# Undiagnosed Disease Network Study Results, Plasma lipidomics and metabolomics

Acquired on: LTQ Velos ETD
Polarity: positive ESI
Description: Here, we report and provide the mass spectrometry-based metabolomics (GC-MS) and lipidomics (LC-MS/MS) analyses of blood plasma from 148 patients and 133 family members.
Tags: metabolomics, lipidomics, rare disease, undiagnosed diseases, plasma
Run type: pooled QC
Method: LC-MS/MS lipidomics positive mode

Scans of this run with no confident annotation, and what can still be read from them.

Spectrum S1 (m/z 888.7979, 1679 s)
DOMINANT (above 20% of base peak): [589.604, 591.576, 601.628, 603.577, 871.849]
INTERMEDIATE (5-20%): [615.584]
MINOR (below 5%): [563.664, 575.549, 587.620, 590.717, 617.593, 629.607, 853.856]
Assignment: Ion formula C56H106NO6+; adduct and structure open. A better scan would help confirm this.

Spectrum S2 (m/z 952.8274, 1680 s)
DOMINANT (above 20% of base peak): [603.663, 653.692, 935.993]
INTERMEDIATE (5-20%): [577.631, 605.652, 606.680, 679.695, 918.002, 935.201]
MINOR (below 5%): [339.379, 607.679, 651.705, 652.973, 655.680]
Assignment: Tentative composition C61H110NO6+. A better scan would help confirm this.

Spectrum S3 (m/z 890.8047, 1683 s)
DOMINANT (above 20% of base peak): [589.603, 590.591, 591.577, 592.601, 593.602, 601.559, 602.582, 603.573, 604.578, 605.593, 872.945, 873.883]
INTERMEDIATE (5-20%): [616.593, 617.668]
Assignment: Tentative composition C56H106NO6+. The selected precursor is its M+2 isotope peak.

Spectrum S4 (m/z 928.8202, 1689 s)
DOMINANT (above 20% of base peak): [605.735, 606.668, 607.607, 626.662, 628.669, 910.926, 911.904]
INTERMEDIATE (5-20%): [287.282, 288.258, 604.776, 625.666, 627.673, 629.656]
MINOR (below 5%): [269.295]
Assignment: Tentative composition C59H108NO6+. The selected precursor is its M+2 isotope peak.

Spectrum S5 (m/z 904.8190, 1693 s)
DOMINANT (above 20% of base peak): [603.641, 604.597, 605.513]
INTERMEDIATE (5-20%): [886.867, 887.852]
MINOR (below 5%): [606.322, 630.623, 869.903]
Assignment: Ion formula C57H108NO6+; adduct and structure open. The selected precursor is its M+2 isotope peak.

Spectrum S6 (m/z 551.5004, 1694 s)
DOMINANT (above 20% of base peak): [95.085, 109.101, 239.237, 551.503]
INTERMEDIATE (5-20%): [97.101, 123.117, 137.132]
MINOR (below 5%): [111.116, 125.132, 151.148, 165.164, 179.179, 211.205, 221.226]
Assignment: Ion formula C35H67O4+; adduct and structure open. Class: Glycerolipids. (p = 1.00).
Annotated peaks: m/z 551.503 C35H67O4+ precursor; m/z 239.237 C16H31O+; m/z 221.226 C16H29+; m/z 165.164 C12H21+; m/z 151.148 C11H19+; m/z 137.132 C10H17+; m/z 125.132 C9H17+; m/z 123.117 C9H15+; m/z 111.116 C8H15+; m/z 109.101 C8H13+; m/z 97.101 C7H13+; m/z 95.085 C7H11+

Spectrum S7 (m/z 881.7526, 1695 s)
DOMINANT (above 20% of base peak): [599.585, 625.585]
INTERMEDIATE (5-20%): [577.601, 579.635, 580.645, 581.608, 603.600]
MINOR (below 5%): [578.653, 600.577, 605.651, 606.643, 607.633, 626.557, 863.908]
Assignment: Ion formula C55H102NaO6+; adduct and structure open. A better scan would help confirm this.

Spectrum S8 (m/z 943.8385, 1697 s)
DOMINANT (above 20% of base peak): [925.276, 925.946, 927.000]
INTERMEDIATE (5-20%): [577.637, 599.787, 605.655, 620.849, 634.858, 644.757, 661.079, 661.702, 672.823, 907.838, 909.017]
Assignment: Tentative composition C59H111N2O6+. This ion alone may not settle the call.

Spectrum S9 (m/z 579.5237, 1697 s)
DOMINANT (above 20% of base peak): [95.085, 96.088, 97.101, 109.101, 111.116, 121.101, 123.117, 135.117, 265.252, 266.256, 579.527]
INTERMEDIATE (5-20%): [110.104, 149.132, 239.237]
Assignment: By mass alone: 149.132 C11H17+, 135.117 C10H15+, 123.117 C9H15+, 121.101 C9H13+, 111.116 C8H15+, 109.101 C8H13+, 97.101 C7H13+, 95.085 C7H11+. Formula candidates: C39H67N2O+ (score 0.10, explains 71%). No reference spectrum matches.

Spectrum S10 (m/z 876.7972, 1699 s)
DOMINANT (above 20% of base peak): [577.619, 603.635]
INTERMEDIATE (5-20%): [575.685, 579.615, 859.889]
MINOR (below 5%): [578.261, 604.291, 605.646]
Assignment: Ion formula C55H106NO6+; adduct and structure open. A better scan would help confirm this.

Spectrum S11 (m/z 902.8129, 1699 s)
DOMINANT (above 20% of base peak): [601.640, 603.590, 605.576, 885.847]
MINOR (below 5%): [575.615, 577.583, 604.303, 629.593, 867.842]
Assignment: Ion formula C57H108NO6+; adduct and structure open. A better scan would help confirm this.

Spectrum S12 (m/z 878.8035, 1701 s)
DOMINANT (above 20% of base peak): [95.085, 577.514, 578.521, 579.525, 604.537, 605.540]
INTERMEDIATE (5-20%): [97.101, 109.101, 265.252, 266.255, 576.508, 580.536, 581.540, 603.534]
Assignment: Tentative composition C55H106NO6+. The selected precursor is its M+2 isotope peak.

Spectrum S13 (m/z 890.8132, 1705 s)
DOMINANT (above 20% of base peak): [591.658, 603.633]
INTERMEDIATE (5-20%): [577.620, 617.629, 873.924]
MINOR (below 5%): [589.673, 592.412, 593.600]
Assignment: Ion formula C56H108NO6+; adduct and structure open. A better scan would help confirm this.

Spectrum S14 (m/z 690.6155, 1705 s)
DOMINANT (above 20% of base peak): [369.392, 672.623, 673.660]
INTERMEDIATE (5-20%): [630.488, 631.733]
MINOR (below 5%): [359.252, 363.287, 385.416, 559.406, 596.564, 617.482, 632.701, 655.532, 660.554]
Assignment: Tentative composition C47H80NO2+. A better scan would help confirm this. Some main peaks are unassigned, so the spectrum may be mixed.

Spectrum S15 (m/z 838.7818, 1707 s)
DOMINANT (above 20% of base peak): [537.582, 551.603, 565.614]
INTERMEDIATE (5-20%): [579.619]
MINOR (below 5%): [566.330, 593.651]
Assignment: Ion formula C52H104NO6+; adduct and structure open. Class: Glycerolipids. A better scan would help confirm this. (p = 0.95)

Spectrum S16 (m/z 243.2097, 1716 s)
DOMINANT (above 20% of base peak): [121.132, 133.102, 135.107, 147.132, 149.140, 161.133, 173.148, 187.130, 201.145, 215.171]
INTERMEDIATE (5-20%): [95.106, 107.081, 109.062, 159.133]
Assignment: Ion formula C18H27+; adduct and structure open. A better scan would help confirm this. Some main peaks are unassigned, so the spectrum may be mixed.

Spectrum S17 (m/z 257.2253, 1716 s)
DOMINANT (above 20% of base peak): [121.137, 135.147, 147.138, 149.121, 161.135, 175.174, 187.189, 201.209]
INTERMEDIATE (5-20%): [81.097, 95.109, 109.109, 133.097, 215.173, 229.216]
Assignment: Ion formula C19H29+; adduct and structure open. A better scan would help confirm this. Some main peaks are unassigned, so the spectrum may be mixed.

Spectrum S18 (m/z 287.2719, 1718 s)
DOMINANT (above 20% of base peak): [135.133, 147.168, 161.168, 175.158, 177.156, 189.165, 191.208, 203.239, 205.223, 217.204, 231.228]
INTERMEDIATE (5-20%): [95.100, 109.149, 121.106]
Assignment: Ion formula C21H35+; adduct and structure open. A better scan would help confirm this. Some main peaks are unassigned, so the spectrum may be mixed.

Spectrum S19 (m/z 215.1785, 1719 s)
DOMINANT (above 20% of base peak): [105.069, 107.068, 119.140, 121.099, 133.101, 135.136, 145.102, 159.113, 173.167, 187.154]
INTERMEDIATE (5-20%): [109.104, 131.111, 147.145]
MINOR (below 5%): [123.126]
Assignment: Tentative composition C16H23+. This spectrum alone may not be enough to confirm it. Some main peaks are unassigned, so the spectrum may be mixed.

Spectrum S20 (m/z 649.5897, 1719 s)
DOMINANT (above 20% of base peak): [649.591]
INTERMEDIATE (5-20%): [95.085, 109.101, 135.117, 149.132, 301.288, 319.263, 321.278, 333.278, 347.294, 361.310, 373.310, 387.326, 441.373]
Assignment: Tentative composition C45H77O2+. (p = 0.77).
Annotated peaks: m/z 649.591 C45H77O2+ precursor; m/z 441.373 C30H49O2+; m/z 387.326 C26H43O2+; m/z 373.310 C25H41O2+; m/z 361.310 C24H41O2+; m/z 347.294 C23H39O2+; m/z 333.278 C22H37O2+; m/z 321.278 C21H37O2+; m/z 319.263 C21H35O2+; m/z 301.288 C22H37+; m/z 149.132 C11H17+; m/z 135.117 C10H15+; m/z 109.101 C8H13+; m/z 95.085 C7H11+

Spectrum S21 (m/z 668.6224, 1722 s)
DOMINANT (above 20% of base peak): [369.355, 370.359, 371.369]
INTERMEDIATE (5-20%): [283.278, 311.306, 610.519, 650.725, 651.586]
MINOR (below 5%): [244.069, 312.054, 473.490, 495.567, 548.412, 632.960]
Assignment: Tentative composition C45H80NO2+. The selected precursor is its M+2 isotope peak.

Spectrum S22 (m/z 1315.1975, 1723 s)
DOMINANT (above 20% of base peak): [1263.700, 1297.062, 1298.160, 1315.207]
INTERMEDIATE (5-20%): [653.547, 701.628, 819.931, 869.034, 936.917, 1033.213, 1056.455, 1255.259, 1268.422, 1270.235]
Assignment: Ion formula C90H156NO4+; adduct and structure open. This ion alone may not settle the call.

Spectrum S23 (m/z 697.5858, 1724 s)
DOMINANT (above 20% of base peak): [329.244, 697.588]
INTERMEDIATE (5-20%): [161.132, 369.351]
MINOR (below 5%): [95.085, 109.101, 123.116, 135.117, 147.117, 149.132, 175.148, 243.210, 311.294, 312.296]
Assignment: Likely formula C47H78O2 ([M+Na]+, ion C47H78NaO2+). Class: Steroids and steroid derivatives. (p = 0.95).
Annotated peaks: m/z 697.588 C47H78NaO2+ precursor; m/z 369.351 C27H45+; m/z 329.244 C20H34NaO2+; m/z 161.132 C12H17+; m/z 147.117 C11H15+

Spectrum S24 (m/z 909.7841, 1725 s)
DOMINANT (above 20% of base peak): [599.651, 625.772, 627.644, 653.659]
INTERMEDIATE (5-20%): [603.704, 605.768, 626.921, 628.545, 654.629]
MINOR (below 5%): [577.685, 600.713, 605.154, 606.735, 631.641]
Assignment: Likely formula C57H106O6 ([M+Na]+, ion C57H106NaO6+). Class: Glycerolipids. A better scan would help confirm this. (p = 0.92).
Annotated peaks: m/z 653.659 C46H85O+; m/z 627.644 C44H83O+

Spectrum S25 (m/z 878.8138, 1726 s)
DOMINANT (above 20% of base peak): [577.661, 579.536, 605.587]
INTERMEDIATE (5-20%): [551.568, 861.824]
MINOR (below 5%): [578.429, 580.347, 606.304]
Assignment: Tentative composition C55H108NO6+.
Annotated peaks: m/z 605.587 C40H77O3+; m/z 577.661 C41H85+

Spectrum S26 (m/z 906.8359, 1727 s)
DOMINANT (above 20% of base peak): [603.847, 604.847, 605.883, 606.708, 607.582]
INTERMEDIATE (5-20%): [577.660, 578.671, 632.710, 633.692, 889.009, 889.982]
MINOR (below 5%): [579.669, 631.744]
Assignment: Tentative composition C57H110NO6+. The selected precursor is its M+2 isotope peak.

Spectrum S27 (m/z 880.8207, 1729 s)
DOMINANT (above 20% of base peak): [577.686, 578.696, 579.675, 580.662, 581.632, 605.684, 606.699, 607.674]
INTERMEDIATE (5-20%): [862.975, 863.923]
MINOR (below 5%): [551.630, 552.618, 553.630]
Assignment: Ion formula C55H108NO6+; adduct and structure open. The selected precursor is its M+2 isotope peak.

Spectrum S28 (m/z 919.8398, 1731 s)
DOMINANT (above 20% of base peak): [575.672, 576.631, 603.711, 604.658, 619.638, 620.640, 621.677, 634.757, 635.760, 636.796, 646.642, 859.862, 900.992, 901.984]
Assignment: Tentative composition C57H111N2O6+. This ion alone may not settle the call.

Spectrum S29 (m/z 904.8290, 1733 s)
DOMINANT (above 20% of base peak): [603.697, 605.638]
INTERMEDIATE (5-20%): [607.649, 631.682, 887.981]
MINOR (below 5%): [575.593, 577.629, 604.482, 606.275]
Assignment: Tentative composition C57H110NO6+. A better scan would help confirm this. Some main peaks are unassigned, so the spectrum may be mixed.
